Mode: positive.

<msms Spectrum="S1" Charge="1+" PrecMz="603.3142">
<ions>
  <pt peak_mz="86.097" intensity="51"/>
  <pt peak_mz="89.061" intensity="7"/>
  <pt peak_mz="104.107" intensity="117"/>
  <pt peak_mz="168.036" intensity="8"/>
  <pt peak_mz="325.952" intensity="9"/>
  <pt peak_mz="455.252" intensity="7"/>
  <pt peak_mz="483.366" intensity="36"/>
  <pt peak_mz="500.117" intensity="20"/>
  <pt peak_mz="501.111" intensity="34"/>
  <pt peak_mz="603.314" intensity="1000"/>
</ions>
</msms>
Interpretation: Fragments with one fitting formula: 104.107 C5H14NO+, 89.061 C4H9O2+, 86.097 C5H12N+. Often a marker: 104.107 (choline), 86.097 (leucine or isoleucine immonium); isomers are possible. tR 21.9 min.

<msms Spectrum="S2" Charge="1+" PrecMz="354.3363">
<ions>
  <pt peak_mz="57.071" intensity="245" ann="C4H9+"/>
  <pt peak_mz="69.071" intensity="289" ann="C5H9+"/>
  <pt peak_mz="86.097" intensity="177" ann="C5H12N+"/>
  <pt peak_mz="91.058" intensity="468"/>
  <pt peak_mz="95.086" intensity="159" ann="C7H11+"/>
  <pt peak_mz="104.107" intensity="406" ann="C5H14NO+"/>
  <pt peak_mz="184.073" intensity="208"/>
  <pt peak_mz="285.009" intensity="324"/>
  <pt peak_mz="306.316" intensity="180" ann="C21H40N+ (CH4O2 lost)"/>
  <pt peak_mz="336.326" intensity="1000" ann="C22H42NO+ (H2O lost)"/>
</ions>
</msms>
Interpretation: C22H44NO2+; most likely C22H43NO2 as [M+H]+. No structure assigned. tR 21.9 min.

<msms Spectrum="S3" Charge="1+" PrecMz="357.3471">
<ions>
  <pt peak_mz="57.070" intensity="29"/>
  <pt peak_mz="69.071" intensity="56" ann="C5H9+"/>
  <pt peak_mz="83.086" intensity="30"/>
  <pt peak_mz="86.097" intensity="24"/>
  <pt peak_mz="91.058" intensity="35"/>
  <pt peak_mz="104.107" intensity="43" ann="C5H14NO+"/>
  <pt peak_mz="184.073" intensity="33"/>
  <pt peak_mz="296.225" intensity="42"/>
  <pt peak_mz="296.294" intensity="1000" ann="C19H38NO+ (C2H7NO lost)"/>
  <pt peak_mz="297.298" intensity="81"/>
</ions>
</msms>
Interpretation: Best ion formula, uncertain: C21H45N2O2+. tR 21.9 min.
Ranked candidates for C21H44N2O2 [M+H]+: 3-(hexadecanoylamino)-N,N-dimethylpropan-1-amine oxide, CCCCCCCCCCCCCCCC(=O)NCCC[N+](C)(C)[O-] (25%); not listed (75%)

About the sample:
Sample origin: Bathymodiolus azoricus
Mass spectrometer: Q Exactive
Preparation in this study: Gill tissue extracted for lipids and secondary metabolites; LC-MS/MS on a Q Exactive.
Sample: material: gill tissue
Data set: Bathymodiolus comp
Tags: metabolomics
